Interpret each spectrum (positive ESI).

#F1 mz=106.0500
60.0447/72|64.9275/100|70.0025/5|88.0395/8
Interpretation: Composition C3H8NO3+; not identified further. This scan alone may not settle the call. Some main peaks are unassigned, so the spectrum may be mixed. Retention 0.3 min. Collision energy 30.

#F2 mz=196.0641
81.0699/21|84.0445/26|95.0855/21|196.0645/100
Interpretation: Likely MES, O=S(=O)(O)CCN1CCOCC1 (C6H13NO4S, [M+H]+). This scan alone may not settle the call. The spectrum may be mixed. Retention 0.3 min. Collision energy 30.
Fragment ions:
  81.0699: C6H9+
  84.0445: C4H6NO+
  196.0645: C6H14NO4S+ (precursor)
Ranked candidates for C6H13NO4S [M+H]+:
  MES, O=S(=O)(O)CCN1CCOCC1 (0.88)
  something else (0.12)

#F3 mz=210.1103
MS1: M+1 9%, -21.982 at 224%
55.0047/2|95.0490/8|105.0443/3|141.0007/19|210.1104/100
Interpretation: Composition C9H17NNaO3+; not identified further. This ion alone may not settle the call. Retention 0.3 min. Collision energy 30.

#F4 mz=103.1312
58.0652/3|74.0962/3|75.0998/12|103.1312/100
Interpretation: Composition C6H16N+; not identified further. The selected precursor is its M+1 isotope peak. Retention 0.3 min. Collision energy 30.

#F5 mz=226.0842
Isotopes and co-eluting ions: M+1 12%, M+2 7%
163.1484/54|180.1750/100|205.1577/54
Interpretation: Composition C9H17KNO3+; not identified further. This ion alone may not settle the call. Retention 0.3 min. Collision energy 30.

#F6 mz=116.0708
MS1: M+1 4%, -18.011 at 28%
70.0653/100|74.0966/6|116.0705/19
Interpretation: Likely Proline, O=C(O)C1CCCN1 or a close isomer (C5H9NO2, [M+H]+). Class: Carboxylic acids and derivatives. Retention 0.3 min. Collision energy 30.
Fragment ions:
  70.0653: C4H8N+ (CH2O2 lost)
  116.0705: C5H10NO2+ (precursor)
Ranked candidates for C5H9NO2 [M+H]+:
  Proline, O=C(O)C1CCCN1 (0.43)
  2-(prop-1-enylamino)acetic acid, CC=CNCC(=O)O (0.03)
  something else (0.54)

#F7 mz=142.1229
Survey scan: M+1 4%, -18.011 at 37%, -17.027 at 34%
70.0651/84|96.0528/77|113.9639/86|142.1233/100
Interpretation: C8H16NO+; most likely C8H15NO as [M+H]+. No structure assigned. Retention 0.3 min. Collision energy 30.

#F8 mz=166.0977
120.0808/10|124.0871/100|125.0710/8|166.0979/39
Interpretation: C8H12N3O+; most likely C8H11N3O as [M+H]+. No structure assigned. Retention 0.3 min. Collision energy 30.
Fragment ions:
  124.0871: C6H10N3+ (C2H2O lost)
  125.0710: C6H9N2O+ (C2H3N lost)
  166.0979: C8H12N3O+ (precursor)

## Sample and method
Organism or sample type: Arabidopsis thaliana
Acquired on: Thermo Q Exactive HF hybrid Orbitrap
Method: HILIC amide, positive mode
Material: plant tissue
Data set: Arabidopsis Nit1 knockout metabolomics
